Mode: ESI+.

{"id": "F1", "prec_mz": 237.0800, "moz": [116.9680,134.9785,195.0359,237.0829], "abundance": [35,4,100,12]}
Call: Likely calcium adduct ion: CaC8H21O3S+. Confidence 0.93. Observed at 4494 s.

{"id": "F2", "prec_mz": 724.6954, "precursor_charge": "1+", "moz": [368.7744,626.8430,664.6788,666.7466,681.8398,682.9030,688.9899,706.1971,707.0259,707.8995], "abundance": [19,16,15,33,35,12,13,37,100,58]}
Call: Losses from the precursor: C2H4O2 to 664.6788. Ion formula probably C49H90NO2+. A better scan would help confirm this. Observed at 4496 s.

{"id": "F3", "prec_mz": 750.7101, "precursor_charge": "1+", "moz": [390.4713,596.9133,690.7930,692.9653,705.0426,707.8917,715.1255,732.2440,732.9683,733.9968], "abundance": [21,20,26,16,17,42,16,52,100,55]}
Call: Ion formula probably C51H92NO2+. Observed at 4500 s.

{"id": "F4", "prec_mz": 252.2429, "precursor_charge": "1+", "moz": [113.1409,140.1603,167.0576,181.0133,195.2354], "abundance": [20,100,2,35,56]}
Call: Composition C15H30N3+; not identified further. A better scan would help confirm this. Some main peaks are unassigned, so the spectrum may be mixed. Observed at 4504 s.

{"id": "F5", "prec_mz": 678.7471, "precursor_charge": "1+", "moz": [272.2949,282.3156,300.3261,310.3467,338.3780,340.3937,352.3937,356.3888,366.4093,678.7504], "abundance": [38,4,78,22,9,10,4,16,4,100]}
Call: Tentative formulas, best first: C46H96NO+, score 0.72. Assuming C46H96NO+: peaks explained: 356.3888 C23H50NO+, 340.3937 C23H50N+, 338.3780 C23H48N+, 310.3467 C21H44N+, 300.3261 C19H42NO+, 272.2949 C17H38NO+. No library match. Observed at 4507 s.

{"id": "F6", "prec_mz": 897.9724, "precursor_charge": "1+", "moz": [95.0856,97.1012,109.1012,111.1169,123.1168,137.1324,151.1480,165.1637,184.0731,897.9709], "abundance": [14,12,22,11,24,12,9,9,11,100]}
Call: Low-mass fragments fit 165.1637 C12H21+, 151.1480 C11H19+, 137.1324 C10H17+, 123.1168 C9H15+, 111.1169 C8H15+, 109.1012 C8H13+, 97.1012 C7H13+, 95.0856 C7H11+. No formula scored well. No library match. Observed at 4515 s.

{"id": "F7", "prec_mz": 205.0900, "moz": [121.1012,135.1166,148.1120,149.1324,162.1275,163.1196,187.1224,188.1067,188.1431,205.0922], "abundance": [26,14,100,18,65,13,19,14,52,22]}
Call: No formula scored well. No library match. Observed at 4539 s.

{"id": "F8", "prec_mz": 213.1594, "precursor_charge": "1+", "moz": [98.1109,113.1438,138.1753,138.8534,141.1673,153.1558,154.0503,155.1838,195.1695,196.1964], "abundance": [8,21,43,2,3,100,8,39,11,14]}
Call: Ion formula probably C11H21N2O2+. A better scan would help confirm this. Some main peaks are unassigned, so the spectrum may be mixed. Observed at 4545 s.

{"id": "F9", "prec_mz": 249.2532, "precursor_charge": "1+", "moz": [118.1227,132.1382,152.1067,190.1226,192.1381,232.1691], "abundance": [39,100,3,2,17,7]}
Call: Low-mass fragments fit 132.1382 C7H18NO+, 118.1227 C6H16NO+. No formula scored well. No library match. Observed at 4548 s.

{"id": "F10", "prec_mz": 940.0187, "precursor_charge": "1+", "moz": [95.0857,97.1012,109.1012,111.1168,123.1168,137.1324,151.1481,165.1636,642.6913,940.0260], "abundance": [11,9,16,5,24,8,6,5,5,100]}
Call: Low-mass fragments fit 165.1636 C12H21+, 151.1481 C11H19+, 137.1324 C10H17+, 123.1168 C9H15+, 111.1168 C8H15+, 109.1012 C8H13+, 97.1012 C7H13+, 95.0857 C7H11+. No formula scored well. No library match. Observed at 4577 s.

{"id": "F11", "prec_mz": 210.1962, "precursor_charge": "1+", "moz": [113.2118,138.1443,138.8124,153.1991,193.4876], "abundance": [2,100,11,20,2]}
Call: Composition C12H24N3+; not identified further. A better scan would help confirm this. Some main peaks are unassigned, so the spectrum may be mixed. Observed at 4585 s.

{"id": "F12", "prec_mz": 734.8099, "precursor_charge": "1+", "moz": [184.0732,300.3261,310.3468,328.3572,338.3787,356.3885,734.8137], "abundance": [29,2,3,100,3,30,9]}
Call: Tentative formulas, best first: C50H104NO+, score 0.58. Assuming C50H104NO+: fragments: 356.3885 C23H50NO+, 328.3572 C21H46NO+. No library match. Observed at 4592 s.

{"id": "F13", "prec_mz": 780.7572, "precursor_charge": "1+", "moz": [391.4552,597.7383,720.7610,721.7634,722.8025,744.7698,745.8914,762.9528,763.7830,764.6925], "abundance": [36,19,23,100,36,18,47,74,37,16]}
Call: Ion formula probably C53H98NO2+. Observed at 4606 s.

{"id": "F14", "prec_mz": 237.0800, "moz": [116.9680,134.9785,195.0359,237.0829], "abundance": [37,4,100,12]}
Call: Likely calcium adduct ion: CaC8H21O3S+. Confidence 0.93. Observed at 4621 s.

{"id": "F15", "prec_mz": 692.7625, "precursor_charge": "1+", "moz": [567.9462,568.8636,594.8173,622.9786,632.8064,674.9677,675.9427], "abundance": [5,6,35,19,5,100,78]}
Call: Likely inorganic or metal-containing ion. A better scan would help confirm this. Confidence 0.77. Observed at 4657 s.

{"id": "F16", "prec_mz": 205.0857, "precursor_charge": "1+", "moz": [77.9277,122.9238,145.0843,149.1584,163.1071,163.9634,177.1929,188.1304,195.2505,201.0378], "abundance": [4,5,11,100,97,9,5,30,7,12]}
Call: Ion formula probably C12H13O3+. A better scan would help confirm this. Some main peaks are unassigned, so the spectrum may be mixed. Observed at 4668 s.

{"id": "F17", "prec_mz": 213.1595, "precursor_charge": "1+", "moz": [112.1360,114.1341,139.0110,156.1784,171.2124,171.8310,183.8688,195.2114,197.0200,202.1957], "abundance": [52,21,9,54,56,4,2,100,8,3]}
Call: Ion formula probably C11H21N2O2+. Some main peaks are unassigned, so the spectrum may be mixed. Observed at 4729 s.

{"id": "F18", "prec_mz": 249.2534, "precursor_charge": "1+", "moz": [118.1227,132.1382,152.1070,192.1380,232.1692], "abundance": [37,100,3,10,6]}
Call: Low-mass fragments fit 132.1382 C7H18NO+, 118.1227 C6H16NO+. No formula scored well. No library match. Observed at 4738 s.

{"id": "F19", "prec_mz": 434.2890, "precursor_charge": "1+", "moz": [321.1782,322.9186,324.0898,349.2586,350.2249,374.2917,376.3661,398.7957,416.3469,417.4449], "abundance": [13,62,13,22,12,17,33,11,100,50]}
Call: Ion formula probably C25H40NO5+. Some main peaks are unassigned, so the spectrum may be mixed. Observed at 4748 s.

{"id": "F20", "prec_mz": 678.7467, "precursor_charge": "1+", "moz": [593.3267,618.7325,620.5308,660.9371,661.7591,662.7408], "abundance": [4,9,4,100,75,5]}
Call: Likely inorganic or metal-containing ion. A better scan would help confirm this. Confidence 0.56. Observed at 4750 s.

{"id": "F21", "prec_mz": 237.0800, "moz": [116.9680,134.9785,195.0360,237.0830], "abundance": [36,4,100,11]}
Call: Likely calcium adduct ion: CaC8H21O3S+. Confidence 0.93. Observed at 4755 s.

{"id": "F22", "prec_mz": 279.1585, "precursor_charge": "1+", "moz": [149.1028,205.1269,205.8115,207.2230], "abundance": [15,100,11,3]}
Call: Ion C16H23O4+, likely [M+H]+ of C16H22O4; structure open. Some main peaks are unassigned, so the spectrum may be mixed. Observed at 4784 s.

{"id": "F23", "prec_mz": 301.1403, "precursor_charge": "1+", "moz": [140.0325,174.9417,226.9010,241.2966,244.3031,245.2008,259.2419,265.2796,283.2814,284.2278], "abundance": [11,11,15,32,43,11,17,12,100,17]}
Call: Ion formula probably C16H22NaO4+. This ion alone may not settle the call. Observed at 4785 s.

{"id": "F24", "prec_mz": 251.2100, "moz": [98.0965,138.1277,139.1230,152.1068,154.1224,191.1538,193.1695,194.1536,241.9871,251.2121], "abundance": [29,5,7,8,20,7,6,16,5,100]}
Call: Tentative formulas, best first: C15H27N2O+, score 0.89. If right, neutral C15H26N2O, [M+H]+. Assuming C15H27N2O+: assigned ions: 154.1224 C9H16NO+, 98.0965 C6H12N+. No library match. Observed at 4791 s.

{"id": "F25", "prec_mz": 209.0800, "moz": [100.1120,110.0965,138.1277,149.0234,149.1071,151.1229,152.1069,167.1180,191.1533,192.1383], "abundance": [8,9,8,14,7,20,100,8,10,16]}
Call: Ion formula probably C11H13O4+. A better scan would help confirm this. Observed at 4792 s.

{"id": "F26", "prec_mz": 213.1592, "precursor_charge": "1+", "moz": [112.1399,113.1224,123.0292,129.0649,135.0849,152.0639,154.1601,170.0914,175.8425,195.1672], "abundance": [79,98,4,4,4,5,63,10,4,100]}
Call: Composition C11H21N2O2+; not identified further. A better scan would help confirm this. Some main peaks are unassigned, so the spectrum may be mixed. Observed at 4796 s.

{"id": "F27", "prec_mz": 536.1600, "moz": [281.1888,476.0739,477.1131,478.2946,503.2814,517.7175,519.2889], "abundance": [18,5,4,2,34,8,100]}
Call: Likely siloxane background ion. A better scan would help confirm this. Confidence 0.93. Observed at 4817 s.

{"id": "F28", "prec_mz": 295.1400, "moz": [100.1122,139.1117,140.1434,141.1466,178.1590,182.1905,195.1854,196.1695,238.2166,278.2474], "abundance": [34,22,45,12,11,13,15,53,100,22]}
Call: Low-mass fragments fit 140.1434 C9H18N+, 100.1122 C6H14N+. No formula scored well. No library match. Observed at 4832 s.

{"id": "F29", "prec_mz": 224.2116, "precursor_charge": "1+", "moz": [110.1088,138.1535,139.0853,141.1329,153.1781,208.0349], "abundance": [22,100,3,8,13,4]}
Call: Composition C13H26N3+; not identified further. A better scan would help confirm this. Some main peaks are unassigned, so the spectrum may be mixed. Observed at 4864 s.

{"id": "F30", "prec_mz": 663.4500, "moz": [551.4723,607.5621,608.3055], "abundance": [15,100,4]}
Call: Composition C42H64O4P+; not identified further. A better scan would help confirm this. Some main peaks are unassigned, so the spectrum may be mixed. Observed at 4867 s.

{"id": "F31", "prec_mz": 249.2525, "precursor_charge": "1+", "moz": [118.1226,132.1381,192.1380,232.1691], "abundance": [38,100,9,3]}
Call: Low-mass fragments fit 132.1381 C7H18NO+, 118.1226 C6H16NO+. No formula scored well. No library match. Observed at 4867 s.

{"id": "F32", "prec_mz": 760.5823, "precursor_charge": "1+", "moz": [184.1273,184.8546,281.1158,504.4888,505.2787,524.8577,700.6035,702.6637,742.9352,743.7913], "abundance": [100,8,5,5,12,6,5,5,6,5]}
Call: Ion formula probably C42H83NO8P+. A better scan would help confirm this. Observed at 4871 s.

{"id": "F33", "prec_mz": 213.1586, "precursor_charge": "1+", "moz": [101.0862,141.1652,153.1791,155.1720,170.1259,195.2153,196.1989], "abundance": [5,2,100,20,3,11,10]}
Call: Composition C11H21N2O2+; not identified further. A better scan would help confirm this. Some main peaks are unassigned, so the spectrum may be mixed. Observed at 4876 s.

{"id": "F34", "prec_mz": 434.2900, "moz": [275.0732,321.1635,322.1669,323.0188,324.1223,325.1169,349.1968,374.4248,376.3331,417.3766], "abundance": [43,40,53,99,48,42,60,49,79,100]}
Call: Ion formula probably C25H40NO5+. Some main peaks are unassigned, so the spectrum may be mixed. Observed at 4880 s.

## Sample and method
Sample origin: Homo sapiens
Instrument: LTQ Orbitrap Velos
Preparation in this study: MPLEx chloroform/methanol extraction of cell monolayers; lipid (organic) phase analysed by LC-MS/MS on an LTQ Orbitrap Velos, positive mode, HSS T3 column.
Treatment: icMERS-CoV infection
Time: 48 h
Method: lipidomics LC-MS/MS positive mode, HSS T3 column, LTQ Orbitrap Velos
Material: primary human airway epithelial cells
Data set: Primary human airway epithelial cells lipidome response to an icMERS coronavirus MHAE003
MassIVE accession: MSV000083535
